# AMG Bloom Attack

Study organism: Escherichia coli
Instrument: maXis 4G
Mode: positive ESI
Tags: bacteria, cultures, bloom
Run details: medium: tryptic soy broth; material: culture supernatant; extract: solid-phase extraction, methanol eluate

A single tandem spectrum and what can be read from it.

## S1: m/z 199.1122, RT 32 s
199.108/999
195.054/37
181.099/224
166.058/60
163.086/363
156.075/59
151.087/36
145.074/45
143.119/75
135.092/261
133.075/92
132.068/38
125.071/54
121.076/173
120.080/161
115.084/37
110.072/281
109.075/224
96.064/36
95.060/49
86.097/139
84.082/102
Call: No confident match or formula.
